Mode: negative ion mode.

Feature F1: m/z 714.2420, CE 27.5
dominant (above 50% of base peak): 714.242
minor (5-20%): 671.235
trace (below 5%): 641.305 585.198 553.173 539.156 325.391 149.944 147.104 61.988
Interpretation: Best ion formula, uncertain: C37H32N9O7-.

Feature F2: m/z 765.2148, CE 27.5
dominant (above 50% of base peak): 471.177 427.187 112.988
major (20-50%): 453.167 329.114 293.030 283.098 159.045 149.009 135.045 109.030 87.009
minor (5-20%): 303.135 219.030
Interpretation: Low-mass fragments fit 109.030 C6H5O2-, 87.009 C3H3O3-.

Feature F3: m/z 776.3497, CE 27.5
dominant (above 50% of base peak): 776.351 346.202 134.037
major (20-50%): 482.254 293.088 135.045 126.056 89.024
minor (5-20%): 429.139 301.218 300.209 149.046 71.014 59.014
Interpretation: Low-mass fragments fit 149.046 C5H9O5-, 126.056 C6H8NO2-, 89.024 C3H5O3-, 71.014 C3H3O2-, 59.014 C2H3O2-. Commonly read as 89.024 (lactate), though other structures fit.

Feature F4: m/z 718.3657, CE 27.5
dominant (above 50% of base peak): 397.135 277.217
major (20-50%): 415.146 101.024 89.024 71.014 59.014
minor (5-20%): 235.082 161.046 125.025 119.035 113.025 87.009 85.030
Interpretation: Low-mass fragments fit 125.025 C6H5O3-, 119.035 C4H7O4-, 113.025 C5H5O3-, 101.024 C4H5O3-, 89.024 C3H5O3-, 87.009 C3H3O3-, 71.014 C3H3O2-, 59.014 C2H3O2-. Commonly read as 89.024 (lactate), though other structures fit. Formula candidates: C34H56NO15- 0.86.

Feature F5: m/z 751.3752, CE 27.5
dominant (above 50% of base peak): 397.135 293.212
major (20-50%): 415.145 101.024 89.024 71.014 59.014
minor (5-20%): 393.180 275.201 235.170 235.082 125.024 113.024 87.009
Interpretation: Low-mass fragments fit 125.024 C6H5O3-, 113.024 C5H5O3-, 101.024 C4H5O3-, 89.024 C3H5O3-, 87.009 C3H3O3-, 71.014 C3H3O2-, 59.014 C2H3O2-. Commonly read as 89.024 (lactate), though other structures fit.

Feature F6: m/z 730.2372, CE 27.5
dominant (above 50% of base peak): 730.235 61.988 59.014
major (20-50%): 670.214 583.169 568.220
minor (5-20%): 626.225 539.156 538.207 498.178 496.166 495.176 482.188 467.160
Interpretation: Low-mass fragments fit 59.014 C2H3O2-.

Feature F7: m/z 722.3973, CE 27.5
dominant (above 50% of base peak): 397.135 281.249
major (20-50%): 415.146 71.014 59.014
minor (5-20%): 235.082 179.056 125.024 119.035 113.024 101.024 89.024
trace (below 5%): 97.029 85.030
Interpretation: Low-mass fragments fit 125.024 C6H5O3-, 119.035 C4H7O4-, 113.024 C5H5O3-, 101.024 C4H5O3-, 89.024 C3H5O3-, 71.014 C3H3O2-, 59.014 C2H3O2-. Commonly read as 89.024 (lactate), though other structures fit.

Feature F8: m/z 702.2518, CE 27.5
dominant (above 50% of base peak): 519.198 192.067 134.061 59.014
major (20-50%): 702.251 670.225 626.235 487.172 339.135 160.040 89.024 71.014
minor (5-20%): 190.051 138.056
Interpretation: Precursor loses CH4O to 670.225. Fragments: 519.198 C25H31N2O10-, 192.067 C10H10NO3-, 134.061 C8H8NO-, 59.014 C2H3O2-. C33H40N3O14-; most likely C33H41N3O14 as [M-H]-. No structure assigned.

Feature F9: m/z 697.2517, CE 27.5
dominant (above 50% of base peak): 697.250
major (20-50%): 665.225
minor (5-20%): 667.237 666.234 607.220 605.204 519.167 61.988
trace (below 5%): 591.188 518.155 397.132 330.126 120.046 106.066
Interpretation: Precursor loses CH4O to 665.225. Low-mass fragments fit 106.066 C7H8N-. Formula candidates: C37H37N4O10- 0.12.

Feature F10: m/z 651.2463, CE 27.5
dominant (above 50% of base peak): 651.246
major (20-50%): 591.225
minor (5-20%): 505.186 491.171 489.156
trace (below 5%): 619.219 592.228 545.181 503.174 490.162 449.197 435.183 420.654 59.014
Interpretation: Precursor loses C2H4O2 to 591.225. Low-mass fragments fit 59.014 C2H3O2-. Formula candidates: C36H35N4O8- 0.12.

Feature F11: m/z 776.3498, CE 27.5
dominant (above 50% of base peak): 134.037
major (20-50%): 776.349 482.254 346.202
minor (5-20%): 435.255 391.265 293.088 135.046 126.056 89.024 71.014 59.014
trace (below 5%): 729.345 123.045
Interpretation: Low-mass fragments fit 126.056 C6H8NO2-, 89.024 C3H5O3-, 71.014 C3H3O2-, 59.014 C2H3O2-.

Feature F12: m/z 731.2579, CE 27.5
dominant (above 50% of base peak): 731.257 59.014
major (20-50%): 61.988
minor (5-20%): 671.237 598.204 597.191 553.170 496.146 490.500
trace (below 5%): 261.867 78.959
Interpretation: Precursor loses C2H4O2 to 671.237. Low-mass fragments fit 59.014 C2H3O2-.

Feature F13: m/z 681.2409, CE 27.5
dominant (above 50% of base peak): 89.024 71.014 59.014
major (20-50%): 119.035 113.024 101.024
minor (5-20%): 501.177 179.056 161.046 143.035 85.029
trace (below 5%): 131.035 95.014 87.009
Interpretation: [M-H]- of C32H42O16; a weak lead is COc1cc(C2OCC3C(c4ccc(OC5OC(COC6OC(CO)C(O)C(O)C6O)C(O)C(O)C5O)c(OC)c4)OCC23)ccc1O or something close to it.
Chance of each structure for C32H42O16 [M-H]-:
- COc1cc(C2OCC3C(c4ccc(OC5OC(COC6OC(CO)C(O)C(O)C6O)C(O)C(O)C5O)c(OC)c4)OCC23)ccc1O (10%)
- something else (90%)

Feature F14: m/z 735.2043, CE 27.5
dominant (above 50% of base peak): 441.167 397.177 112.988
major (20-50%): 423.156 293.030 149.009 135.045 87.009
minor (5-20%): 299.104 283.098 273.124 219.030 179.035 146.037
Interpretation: Low-mass fragments fit 87.009 C3H3O3-. Formula candidates: C36H35N2O15- 0.31.

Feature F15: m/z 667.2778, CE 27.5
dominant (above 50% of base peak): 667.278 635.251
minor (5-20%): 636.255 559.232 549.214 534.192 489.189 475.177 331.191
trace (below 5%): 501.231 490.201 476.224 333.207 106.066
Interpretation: Precursor loses CH4O to 635.251. Best ion formula, uncertain: C37H39N4O8-.

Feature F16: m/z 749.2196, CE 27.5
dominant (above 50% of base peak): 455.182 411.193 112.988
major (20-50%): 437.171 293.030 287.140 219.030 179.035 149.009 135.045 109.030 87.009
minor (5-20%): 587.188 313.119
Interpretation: Low-mass fragments fit 109.030 C6H5O2-, 87.009 C3H3O3-. Formula candidates: C37H37N2O15- 0.20.

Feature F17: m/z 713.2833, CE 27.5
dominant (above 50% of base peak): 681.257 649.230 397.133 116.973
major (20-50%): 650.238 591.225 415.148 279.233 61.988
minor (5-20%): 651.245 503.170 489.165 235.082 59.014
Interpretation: Precursor loses CH4O to 681.257. Low-mass fragments fit 59.014 C2H3O2-.

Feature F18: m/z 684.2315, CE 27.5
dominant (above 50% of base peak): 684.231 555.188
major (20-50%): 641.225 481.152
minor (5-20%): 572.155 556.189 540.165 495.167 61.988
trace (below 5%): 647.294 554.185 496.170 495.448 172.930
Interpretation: Precursor loses C5H7NO3 to 555.188, C8H13NO5 to 481.152.

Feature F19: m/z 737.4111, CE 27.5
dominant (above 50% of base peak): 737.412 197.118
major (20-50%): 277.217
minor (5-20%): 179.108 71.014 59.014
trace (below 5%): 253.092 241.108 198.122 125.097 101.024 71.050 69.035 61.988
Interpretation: C39H61O13-; most likely C39H62O13 as [M-H]-. No structure assigned.

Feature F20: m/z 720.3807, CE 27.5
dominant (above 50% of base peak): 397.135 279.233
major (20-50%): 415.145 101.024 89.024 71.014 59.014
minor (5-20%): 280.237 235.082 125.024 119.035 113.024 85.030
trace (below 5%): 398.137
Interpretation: Low-mass fragments fit 125.024 C6H5O3-, 119.035 C4H7O4-, 113.024 C5H5O3-, 101.024 C4H5O3-, 89.024 C3H5O3-, 85.030 C4H5O2-, 71.014 C3H3O2-, 59.014 C2H3O2-. Commonly read as 89.024 (lactate), though other structures fit.

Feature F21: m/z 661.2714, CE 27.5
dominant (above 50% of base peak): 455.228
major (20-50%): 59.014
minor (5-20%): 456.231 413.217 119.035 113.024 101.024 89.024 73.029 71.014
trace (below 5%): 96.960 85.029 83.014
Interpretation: Main product ions: 455.228 C23H35O9-, 101.024 C4H5O3-, 71.014 C3H3O2-, 59.014 C2H3O2-. C30H45O16-; most likely C30H46O16 as [M-H]-. No structure assigned.

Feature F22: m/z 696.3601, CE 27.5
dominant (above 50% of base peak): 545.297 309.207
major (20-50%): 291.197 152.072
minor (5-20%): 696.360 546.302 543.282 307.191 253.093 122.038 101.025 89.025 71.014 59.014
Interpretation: Best ion formula, uncertain: C35H54NO13-.

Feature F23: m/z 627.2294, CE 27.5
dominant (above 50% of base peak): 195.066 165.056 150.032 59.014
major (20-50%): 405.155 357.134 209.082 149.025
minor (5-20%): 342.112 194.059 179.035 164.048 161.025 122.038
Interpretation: Main product ions: 195.066 C10H11O4-, 165.056 C9H9O3-. [M+CH3COO]- of C27H36O13; a weak lead is Citrusin B, COc1cc(C(O)C(CO)Oc2c(OC)cc(C=CCO)cc2OC)ccc1OC1OC(CO)C(O)C(O)C1O or something close to it.
Chance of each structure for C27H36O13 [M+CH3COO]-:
- Citrusin B, COc1cc(C(O)C(CO)Oc2c(OC)cc(C=CCO)cc2OC)ccc1OC1OC(CO)C(O)C(O)C1O (38%)
- something else (62%)

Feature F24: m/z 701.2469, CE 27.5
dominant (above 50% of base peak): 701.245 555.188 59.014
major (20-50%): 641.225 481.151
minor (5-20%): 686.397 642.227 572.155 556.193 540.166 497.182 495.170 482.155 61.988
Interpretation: Precursor loses C2H4O2 to 641.225, C6H10O4 to 555.188. Low-mass fragments fit 59.014 C2H3O2-. Formula candidates: C36H37N4O11- 0.12.

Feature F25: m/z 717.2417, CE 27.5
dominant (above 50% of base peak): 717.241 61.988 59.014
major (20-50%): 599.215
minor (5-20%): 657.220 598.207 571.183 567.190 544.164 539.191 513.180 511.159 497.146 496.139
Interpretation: Precursor loses C2H4O2 to 657.220. Low-mass fragments fit 59.014 C2H3O2-. Formula candidates: C36H37N4O12- 0.12.

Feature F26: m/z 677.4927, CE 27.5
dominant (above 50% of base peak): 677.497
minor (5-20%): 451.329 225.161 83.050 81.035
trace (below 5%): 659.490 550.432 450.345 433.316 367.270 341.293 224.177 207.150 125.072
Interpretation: Low-mass fragments fit 125.072 C6H9N2O-, 83.050 C5H7O-, 81.035 C5H5O-.

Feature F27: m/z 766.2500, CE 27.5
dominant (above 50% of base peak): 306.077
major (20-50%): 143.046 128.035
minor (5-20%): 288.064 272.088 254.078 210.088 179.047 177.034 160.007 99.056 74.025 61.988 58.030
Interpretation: Low-mass fragments fit 143.046 C5H7N2O3-, 128.035 C5H6NO3-, 99.056 C4H7N2O-, 74.025 C2H4NO2-, 58.030 C2H4NO-.

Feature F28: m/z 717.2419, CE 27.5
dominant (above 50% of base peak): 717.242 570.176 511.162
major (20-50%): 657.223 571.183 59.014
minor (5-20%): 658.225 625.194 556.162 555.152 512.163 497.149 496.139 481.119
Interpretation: Precursor loses C2H4O2 to 657.223. Low-mass fragments fit 59.014 C2H3O2-. Formula candidates: C36H37N4O12- 0.14.

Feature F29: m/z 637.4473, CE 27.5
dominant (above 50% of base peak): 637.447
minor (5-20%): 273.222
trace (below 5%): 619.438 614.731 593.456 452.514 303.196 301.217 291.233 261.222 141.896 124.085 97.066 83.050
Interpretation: Precursor loses H2O to 619.438. Fragment formulas: 619.438 C40H59O5-, 273.222 C19H29O-, 261.222 C18H29O-, 83.050 C5H7O-. Best ion formula, uncertain: C40H61O6-. Likely class: Prenol lipids.

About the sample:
Study organism: Sagittaria trifolia
MS platform: Q Exactive
Dataset: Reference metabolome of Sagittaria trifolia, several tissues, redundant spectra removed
